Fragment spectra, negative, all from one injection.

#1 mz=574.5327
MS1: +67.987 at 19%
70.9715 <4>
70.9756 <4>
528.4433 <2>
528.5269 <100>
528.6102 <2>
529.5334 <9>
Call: Reads as inorganic or metal-containing ion. A better scan would help confirm this. Estimated probability 0.78. RT 14.3 min. CE 21.5.

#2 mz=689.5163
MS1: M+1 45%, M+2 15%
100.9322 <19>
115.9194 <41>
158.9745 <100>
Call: Reads as inorganic or metal-containing ion. Estimated probability 0.80. RT 14.3 min. CE 21.5.

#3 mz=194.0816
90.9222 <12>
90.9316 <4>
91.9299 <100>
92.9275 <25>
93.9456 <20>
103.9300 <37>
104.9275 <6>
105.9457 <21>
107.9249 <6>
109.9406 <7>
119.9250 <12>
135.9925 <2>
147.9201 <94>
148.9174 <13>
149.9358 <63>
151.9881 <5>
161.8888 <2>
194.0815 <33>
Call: Reads as inorganic or metal-containing ion. Estimated probability 0.80. The spectrum may be mixed. RT 14.3 min. CE 21.5.

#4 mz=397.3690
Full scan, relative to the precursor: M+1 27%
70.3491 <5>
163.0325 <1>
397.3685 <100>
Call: Composition C25H49O3-; not identified further. A better scan would help confirm this. RT 14.3 min. CE 21.5.

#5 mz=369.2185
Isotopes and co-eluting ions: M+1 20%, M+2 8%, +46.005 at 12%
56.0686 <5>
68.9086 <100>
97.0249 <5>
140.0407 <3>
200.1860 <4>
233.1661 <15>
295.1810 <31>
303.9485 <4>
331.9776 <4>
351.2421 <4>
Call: Ion formula probably C22H29N2O3-. A better scan would help confirm this. Some main peaks are unassigned, so the spectrum may be mixed. RT 14.3 min. CE 21.5.

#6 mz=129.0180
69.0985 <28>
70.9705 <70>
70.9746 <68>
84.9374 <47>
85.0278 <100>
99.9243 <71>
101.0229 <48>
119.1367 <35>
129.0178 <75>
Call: Reads as inorganic or metal-containing ion. A better scan would help confirm this. Estimated probability 0.78. The spectrum may be mixed. RT 14.3 min. CE 21.5.

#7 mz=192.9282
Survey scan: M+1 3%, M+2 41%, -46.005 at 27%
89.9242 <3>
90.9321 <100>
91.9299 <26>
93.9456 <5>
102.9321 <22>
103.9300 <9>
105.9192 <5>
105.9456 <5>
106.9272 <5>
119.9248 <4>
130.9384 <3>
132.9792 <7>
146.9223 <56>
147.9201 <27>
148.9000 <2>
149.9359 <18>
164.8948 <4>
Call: Reads as inorganic or metal-containing ion. Estimated probability 0.80. RT 14.3 min. CE 21.5.

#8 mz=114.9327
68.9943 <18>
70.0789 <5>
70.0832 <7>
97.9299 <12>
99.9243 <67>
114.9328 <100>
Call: Reads as inorganic or metal-containing ion. A better scan would help confirm this. Estimated probability 0.78. RT 14.3 min. CE 21.5.

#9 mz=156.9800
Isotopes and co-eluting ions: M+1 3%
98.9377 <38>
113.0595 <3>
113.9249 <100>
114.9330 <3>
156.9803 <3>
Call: Reads as inorganic or metal-containing ion. Estimated probability 0.80. RT 14.3 min. CE 21.5.

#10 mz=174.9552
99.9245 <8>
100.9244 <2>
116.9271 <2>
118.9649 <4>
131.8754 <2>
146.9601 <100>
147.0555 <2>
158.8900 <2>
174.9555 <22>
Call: Reads as inorganic or metal-containing ion. Estimated probability 0.80. RT 14.3 min. CE 21.5.

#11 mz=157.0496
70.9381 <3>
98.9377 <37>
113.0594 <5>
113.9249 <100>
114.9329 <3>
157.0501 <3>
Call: Reads as inorganic or metal-containing ion. Estimated probability 0.80. The spectrum may be mixed. RT 14.3 min. CE 21.5.

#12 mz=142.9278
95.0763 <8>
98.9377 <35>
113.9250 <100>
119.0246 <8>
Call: Reads as inorganic or metal-containing ion. Estimated probability 0.65. RT 14.3 min. CE 21.5.

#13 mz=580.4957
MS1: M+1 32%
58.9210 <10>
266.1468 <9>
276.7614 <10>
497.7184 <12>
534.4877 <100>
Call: Ion formula probably C35H66NO5-. Estimated probability 0.81. RT 14.3 min. CE 21.5.
Fragment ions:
- 534.4877 C34H64NO3- loss of CH2O2

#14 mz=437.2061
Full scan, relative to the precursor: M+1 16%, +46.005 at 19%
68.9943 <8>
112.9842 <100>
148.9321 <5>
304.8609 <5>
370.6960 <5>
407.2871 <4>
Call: Ion formula probably C23H30N2NaO5-. Another ion of the same compound would help confirm this. RT 14.3 min. CE 21.5.

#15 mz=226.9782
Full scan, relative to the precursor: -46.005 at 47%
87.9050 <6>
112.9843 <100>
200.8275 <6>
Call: Reads as inorganic or metal-containing ion. A better scan would help confirm this. Estimated probability 0.78. RT 14.3 min. CE 21.5.

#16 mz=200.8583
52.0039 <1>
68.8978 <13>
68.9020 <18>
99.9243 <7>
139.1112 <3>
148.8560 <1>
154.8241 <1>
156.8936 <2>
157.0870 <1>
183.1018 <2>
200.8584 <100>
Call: Reads as inorganic or metal-containing ion. Estimated probability 0.80. RT 14.3 min. CE 21.5.

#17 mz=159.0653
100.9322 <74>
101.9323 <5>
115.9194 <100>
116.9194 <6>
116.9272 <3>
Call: Reads as inorganic or metal-containing ion. Estimated probability 0.80. The spectrum may be mixed. RT 14.3 min. CE 21.5.

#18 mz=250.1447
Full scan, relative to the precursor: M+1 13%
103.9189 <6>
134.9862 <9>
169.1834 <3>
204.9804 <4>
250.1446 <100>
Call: Reads as inorganic or metal-containing ion. A better scan would help confirm this. Estimated probability 0.78. RT 14.3 min. CE 21.5.

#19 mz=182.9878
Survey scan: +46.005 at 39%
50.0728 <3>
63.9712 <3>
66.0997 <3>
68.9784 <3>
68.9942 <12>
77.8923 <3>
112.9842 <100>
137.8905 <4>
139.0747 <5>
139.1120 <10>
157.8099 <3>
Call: Reads as inorganic or metal-containing ion. Estimated probability 0.80. RT 14.3 min. CE 21.5.

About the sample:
Source: Solanum lycopersicum
MS platform: Thermo Q Exactive Plus Orbitrap
Preparation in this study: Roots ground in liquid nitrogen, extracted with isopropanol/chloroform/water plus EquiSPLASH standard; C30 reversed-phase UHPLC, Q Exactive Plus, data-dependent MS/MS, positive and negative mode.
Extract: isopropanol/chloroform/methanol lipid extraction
Treatment: hypoxia (48 h waterlogging)
Strain: Moneymaker
Method: C30 reversed phase, negative mode
Material: roots
Study: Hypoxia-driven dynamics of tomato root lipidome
